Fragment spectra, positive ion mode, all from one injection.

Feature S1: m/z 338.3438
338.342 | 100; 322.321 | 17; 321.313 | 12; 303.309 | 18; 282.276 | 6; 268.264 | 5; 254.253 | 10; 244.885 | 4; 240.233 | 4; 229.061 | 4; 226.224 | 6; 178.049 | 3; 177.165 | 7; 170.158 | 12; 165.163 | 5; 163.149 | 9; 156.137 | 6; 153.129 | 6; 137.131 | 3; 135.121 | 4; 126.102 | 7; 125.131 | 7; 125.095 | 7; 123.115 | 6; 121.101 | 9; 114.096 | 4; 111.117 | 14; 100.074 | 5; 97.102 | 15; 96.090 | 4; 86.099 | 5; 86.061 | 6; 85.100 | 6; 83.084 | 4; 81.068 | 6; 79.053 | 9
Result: Composition C22H44NO+; not identified further. A better scan would help confirm this. Retention 7.6 min.

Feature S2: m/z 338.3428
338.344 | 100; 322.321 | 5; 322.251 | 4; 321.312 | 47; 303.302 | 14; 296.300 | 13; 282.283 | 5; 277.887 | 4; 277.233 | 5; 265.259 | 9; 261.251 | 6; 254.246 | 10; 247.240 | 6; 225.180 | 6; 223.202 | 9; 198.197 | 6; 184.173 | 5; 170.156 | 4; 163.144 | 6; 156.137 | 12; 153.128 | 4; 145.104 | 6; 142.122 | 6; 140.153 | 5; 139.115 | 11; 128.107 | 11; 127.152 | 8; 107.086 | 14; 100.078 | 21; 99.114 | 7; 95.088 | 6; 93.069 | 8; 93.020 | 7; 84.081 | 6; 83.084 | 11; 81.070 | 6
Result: Best ion formula, uncertain: C22H44NO+. Retention 7.7 min.

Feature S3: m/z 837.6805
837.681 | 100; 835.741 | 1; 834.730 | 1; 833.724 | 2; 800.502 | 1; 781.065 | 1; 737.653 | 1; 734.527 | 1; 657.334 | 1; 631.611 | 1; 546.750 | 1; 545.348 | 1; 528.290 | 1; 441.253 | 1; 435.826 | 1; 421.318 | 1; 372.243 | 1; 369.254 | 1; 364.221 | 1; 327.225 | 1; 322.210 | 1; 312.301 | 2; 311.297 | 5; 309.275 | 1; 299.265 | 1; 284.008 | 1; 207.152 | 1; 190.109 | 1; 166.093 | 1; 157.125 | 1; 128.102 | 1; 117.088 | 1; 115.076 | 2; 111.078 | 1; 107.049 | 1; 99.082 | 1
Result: Best ion formula, uncertain: C48H94NaO9+. Another ion of the same compound would help confirm this. Retention 7.7 min.

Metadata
Mass spectrometer: maXis
Study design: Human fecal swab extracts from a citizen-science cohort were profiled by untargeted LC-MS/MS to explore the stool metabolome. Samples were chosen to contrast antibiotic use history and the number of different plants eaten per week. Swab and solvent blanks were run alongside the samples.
Sample: run type: blank
Data set: AMG 500 09202016
Keywords: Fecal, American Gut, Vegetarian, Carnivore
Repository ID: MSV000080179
